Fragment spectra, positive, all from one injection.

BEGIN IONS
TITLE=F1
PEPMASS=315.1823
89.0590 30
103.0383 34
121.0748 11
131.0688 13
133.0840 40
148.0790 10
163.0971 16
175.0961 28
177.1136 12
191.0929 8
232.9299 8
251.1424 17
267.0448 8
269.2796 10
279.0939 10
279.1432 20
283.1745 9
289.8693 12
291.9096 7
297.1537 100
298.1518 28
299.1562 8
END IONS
Likely magnesium adduct ion: MgC15H31O3S+. Estimated probability 0.50. Observed at 129 s.

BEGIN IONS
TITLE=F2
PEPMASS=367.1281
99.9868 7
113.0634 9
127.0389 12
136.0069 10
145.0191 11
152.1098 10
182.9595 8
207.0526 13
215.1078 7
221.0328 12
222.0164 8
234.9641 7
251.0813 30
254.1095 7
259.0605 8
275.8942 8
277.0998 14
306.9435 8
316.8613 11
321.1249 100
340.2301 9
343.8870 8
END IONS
Best ion formula, uncertain: C18H18F3N2O3+. A better scan would help confirm this. Observed at 128 s.

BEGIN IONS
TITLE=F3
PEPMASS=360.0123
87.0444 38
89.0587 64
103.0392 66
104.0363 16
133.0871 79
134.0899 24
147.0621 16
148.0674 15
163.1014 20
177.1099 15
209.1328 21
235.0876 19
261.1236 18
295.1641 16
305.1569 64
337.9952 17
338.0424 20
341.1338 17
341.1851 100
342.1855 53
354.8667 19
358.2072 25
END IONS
Low-mass fragments fit 103.0392 C4H7O3+, 89.0587 C4H9O2+, 87.0444 C4H7O2+. Observed at 142 s.

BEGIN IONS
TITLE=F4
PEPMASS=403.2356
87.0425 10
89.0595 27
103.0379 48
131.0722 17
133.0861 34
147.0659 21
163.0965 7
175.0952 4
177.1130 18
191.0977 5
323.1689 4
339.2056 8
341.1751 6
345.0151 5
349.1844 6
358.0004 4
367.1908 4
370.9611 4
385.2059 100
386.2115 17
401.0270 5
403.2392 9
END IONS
Likely magnesium adduct ion: MgC14H36N4O6Na+. Estimated probability 0.73. Observed at 151 s.

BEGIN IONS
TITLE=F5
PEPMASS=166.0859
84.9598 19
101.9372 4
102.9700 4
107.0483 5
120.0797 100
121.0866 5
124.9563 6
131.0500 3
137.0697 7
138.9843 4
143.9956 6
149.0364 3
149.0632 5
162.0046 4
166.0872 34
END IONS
C9H11NO2, seen as [M+H]+; assigned to Phenylalanine, NC(Cc1ccccc1)C(=O)O. Likely class: Carboxylic acids and derivatives. A better scan would help confirm this. Estimated probability 0.92. Observed at 38 s.
Assigned peaks: 166.0872 C9H12NO2+ (precursor); 120.0797 C8H10N+ phenylalanine immonium; 107.0483 C7H7O+ (C2H5NO lost)
Ranked candidates for C9H11NO2 [M+H]+: 0.92 Phenylalanine, NC(Cc1ccccc1)C(=O)O; 0.08 other

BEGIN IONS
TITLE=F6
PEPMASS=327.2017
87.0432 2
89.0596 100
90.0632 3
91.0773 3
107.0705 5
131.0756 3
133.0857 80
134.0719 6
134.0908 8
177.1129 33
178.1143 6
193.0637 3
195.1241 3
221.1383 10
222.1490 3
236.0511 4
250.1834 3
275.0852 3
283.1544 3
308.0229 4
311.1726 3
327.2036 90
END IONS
Candidate ion formulas, none certain: C14H31O8+ (score 0.55, explains 56%); C15H27N4O4+ (score 0.08, explains 64%). Top candidate: [M+H]+ of C14H30O8. Under C14H31O8+: main product ions: 221.1383 C10H21O5+, 107.0705 C4H11O3+, 89.0596 C4H9O2+. Observed at 140 s.

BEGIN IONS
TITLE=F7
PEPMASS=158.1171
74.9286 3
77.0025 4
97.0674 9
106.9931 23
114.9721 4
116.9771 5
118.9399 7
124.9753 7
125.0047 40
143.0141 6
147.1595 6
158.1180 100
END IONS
Best ion formula, uncertain: C8H16NO2+. Observed at 135 s.

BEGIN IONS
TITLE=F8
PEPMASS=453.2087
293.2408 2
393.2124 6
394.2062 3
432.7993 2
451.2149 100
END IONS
Ion formula C18H38KO10+; adduct and structure open. Another ion of the same compound would help confirm this. Some main peaks are unassigned, so the spectrum may be mixed. Observed at 157 s.

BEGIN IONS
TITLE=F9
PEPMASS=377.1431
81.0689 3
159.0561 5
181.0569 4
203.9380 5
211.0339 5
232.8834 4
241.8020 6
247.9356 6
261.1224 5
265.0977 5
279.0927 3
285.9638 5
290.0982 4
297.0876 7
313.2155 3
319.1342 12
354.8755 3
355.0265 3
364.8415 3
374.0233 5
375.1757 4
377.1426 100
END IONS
Best ion formula, uncertain: C14H26NaO10+. A better scan would help confirm this. Observed at 142 s.

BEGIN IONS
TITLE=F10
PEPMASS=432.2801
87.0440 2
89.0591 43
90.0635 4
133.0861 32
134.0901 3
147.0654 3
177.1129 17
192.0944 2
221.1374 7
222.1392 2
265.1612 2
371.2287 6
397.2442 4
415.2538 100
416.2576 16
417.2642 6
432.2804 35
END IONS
[M+NH4]+ of C18H38O10, probably Nonaethylene glycol, OCCOCCOCCOCCOCCOCCOCCOCCOCCO. Likely class: Organooxygen compounds. Estimated probability 0.86. Observed at 157 s.
Assigned peaks: 432.2804 C18H42NO10+ (precursor); 415.2538 C18H39O10+ (NH3 lost); 397.2442 C18H37O9+ (H2O + NH3 lost); 371.2287 C16H35O9+ from *OCCOCCOCCOCCOCCOCCOCCOCCO; 221.1374 C10H21O5+ from *CCOCCOCCOCCOCCO; 89.0591 C4H9O2+ from *CCOCCO
Ranked candidates for C18H38O10 [M+NH4]+: 0.86 Nonaethylene glycol, OCCOCCOCCOCCOCCOCCOCCOCCOCCO; 0.14 other

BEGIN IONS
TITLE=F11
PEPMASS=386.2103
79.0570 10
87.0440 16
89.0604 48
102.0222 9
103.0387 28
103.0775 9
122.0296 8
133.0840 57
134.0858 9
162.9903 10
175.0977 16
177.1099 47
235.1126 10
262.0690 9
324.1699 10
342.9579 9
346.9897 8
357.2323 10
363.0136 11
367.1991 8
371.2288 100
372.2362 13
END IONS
Likely magnesium adduct ion: MgC13H34N2O9+. A better scan would help confirm this. Estimated probability 0.69. Observed at 151 s.

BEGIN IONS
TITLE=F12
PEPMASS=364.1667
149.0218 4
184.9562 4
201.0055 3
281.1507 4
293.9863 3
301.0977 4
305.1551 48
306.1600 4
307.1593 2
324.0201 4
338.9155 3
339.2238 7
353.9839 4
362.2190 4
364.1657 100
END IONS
Best ion formula, uncertain: C21H22N3O3+. A better scan would help confirm this. Observed at 142 s.

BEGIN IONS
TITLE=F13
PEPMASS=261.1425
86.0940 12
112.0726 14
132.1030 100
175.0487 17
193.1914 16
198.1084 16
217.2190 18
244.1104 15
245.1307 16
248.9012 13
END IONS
Ion formula C11H21N2O5+; adduct and structure open. A better scan would help confirm this. Observed at 101 s.

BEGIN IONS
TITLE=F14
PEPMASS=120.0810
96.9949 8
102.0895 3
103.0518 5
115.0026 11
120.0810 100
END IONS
Best ion formula, uncertain: C8H10N+. Observed at 41 s.

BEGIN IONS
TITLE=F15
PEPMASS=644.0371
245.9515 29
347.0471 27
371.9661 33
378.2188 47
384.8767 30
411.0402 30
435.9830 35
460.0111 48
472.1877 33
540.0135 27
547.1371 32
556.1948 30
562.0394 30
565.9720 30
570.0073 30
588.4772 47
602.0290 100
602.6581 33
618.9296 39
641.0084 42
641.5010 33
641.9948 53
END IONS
Best ion formula, uncertain: C25H23BrN7O5S2+. A better scan would help confirm this. Observed at 115 s.

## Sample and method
Organism: Homo sapiens
Mass spectrometer: maXis impact HD
Study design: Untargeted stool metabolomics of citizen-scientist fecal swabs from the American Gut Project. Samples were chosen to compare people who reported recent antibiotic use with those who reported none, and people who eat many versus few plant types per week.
Extract: 90% ethanol-water
Material: stool (fecal swab)
Method: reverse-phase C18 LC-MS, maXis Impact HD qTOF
Data set: American Gut Phase 1 - Metabolomics
Keywords: human, stool, fecal, metabolome
Repository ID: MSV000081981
